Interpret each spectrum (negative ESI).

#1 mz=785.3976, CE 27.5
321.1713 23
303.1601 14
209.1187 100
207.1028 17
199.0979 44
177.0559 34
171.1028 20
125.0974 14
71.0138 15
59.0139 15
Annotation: Tentative composition C39H61O16-.
Annotated peaks: 59.0139: C2H3O2- | 71.0138: C3H3O2- | 125.0974: C8H13O- | 171.1028: C9H15O3- | 177.0559: C10H9O3- | 199.0979: C10H15O4- | 207.1028: C12H15O3- | 209.1187: C12H17O3- | 303.1601: C18H23O4- | 321.1713: C18H25O5-

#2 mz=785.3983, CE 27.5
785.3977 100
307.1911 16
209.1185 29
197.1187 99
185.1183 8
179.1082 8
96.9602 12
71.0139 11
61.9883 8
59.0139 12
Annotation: By mass alone: 71.0139 C3H3O2-, 59.0139 C2H3O2-. No formula scored well. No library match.

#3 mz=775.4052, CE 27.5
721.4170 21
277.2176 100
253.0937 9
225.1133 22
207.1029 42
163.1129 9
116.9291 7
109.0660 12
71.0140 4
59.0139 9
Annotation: By mass alone: 163.1129 C11H15O-, 109.0660 C7H9O-, 59.0139 C2H3O2-. No formula scored well. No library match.

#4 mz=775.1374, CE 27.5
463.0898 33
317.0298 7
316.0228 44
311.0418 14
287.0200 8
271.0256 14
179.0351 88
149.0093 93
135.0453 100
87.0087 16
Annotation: By mass alone: 87.0087 C3H3O3-. No formula scored well. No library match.

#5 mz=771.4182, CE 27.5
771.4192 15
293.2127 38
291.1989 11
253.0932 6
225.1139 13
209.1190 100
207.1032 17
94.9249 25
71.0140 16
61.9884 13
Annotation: By mass alone: 71.0140 C3H3O2-. No formula scored well. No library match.

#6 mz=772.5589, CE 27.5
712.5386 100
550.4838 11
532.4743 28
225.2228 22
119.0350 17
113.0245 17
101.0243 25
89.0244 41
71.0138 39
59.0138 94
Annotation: Tentatively the lipid HexCer 34:2;O3 (C40H75NO9, [M+CH3COO]-).
Annotated peaks: 59.0138: C2H3O2- | 71.0138: C3H3O2- | 89.0244: C3H5O3- | 101.0243: C4H5O3- | 113.0245: C5H5O3- | 119.0350: C4H7O4- | 225.2228: C15H29O- | 532.4743: C34H62NO3- | 550.4838: C34H64NO4- | 712.5386: C40H74NO9-

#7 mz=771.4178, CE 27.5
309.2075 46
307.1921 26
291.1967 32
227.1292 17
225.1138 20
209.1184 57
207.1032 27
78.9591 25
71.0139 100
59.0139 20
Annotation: Tentative composition C39H63O15-.
Annotated peaks: 59.0139: C2H3O2- | 71.0139: C3H3O2- | 207.1032: C12H15O3- | 209.1184: C12H17O3- | 225.1138: C12H17O4- | 227.1292: C12H19O4- | 291.1967: C18H27O3- | 307.1921: C18H27O4- | 309.2075: C18H29O4-

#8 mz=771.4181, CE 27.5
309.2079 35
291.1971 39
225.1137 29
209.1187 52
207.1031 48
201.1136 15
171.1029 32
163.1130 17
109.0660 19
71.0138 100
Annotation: Tentative composition C39H63O15-.
Annotated peaks: 71.0138: C3H3O2- | 109.0660: C7H9O- | 163.1130: C11H15O- | 171.1029: C9H15O3- | 201.1136: C10H17O4- | 207.1031: C12H15O3- | 209.1187: C12H17O3- | 225.1137: C12H17O4- | 291.1971: C18H27O3- | 309.2079: C18H29O4-

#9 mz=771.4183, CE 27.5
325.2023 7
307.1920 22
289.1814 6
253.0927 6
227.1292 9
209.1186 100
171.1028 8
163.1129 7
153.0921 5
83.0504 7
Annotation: By mass alone: 171.1028 C9H15O3-, 163.1129 C11H15O-, 83.0504 C5H7O-. No formula scored well. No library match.

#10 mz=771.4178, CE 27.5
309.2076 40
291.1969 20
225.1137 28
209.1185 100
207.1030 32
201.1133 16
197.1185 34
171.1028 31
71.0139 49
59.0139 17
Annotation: Tentative composition C39H63O15-.
Annotated peaks: 59.0139: C2H3O2- | 71.0139: C3H3O2- | 171.1028: C9H15O3- | 197.1185: C11H17O3- | 201.1133: C10H17O4- | 207.1030: C12H15O3- | 209.1185: C12H17O3- | 225.1137: C12H17O4- | 291.1969: C18H27O3- | 309.2076: C18H29O4-

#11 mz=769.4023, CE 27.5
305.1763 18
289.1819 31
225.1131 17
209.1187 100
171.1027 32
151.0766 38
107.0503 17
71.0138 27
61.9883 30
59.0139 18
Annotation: By mass alone: 107.0503 C7H7O-, 71.0138 C3H3O2-, 59.0139 C2H3O2-. No formula scored well. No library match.

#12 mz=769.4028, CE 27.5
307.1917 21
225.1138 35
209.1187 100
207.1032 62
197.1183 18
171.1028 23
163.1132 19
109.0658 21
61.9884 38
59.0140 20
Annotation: By mass alone: 171.1028 C9H15O3-, 163.1132 C11H15O-, 109.0658 C7H9O-, 59.0140 C2H3O2-. No formula scored well. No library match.

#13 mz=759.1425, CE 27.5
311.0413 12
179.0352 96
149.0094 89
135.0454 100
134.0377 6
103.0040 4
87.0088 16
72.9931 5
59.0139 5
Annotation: Tentative composition C34H31O20-.
Possible structures for C17H16O10 [2M-H]- (probability): CC=CC(=O)OC(C(=O)O)C(OC(=O)C=Cc1ccc(O)c(O)c1)C(=O)O (in silico) (10%) | other (90%)
Annotated peaks: 59.0139: C2H3O2- | 72.9931: C2HO3- | 87.0088: C3H3O3- | 135.0454: C8H7O2- | 149.0094: C4H5O6- | 179.0352: C9H7O4- | 311.0413: C13H11O9-

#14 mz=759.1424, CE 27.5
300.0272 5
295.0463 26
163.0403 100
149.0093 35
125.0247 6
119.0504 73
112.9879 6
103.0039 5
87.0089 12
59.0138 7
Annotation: Tentative formulas, best first: C34H31O20-, score 0.79; C45H28O10P-, score 0.15. Top candidate: [M-H]- of C34H32O20. If C34H31O20-: fragments: 295.0463 C13H11O8-, 163.0403 C9H7O3-, 149.0093 C4H5O6-, 125.0247 C6H5O3-, 119.0504 C8H7O-, 112.9879 C4HO4-, 103.0039 C3H3O4-, 87.0089 C3H3O3-, 59.0138 C2H3O2-. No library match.

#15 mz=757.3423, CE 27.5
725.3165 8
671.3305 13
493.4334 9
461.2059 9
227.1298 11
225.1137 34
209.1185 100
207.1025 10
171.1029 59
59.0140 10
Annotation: By mass alone: 171.1029 C9H15O3-, 59.0140 C2H3O2-. No formula scored well. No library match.

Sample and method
Study organism: Cercis glabra
Mass spectrometer: Q Exactive
Project: Reference metabolome of Cercis glabra, several tissues, redundant spectra removed
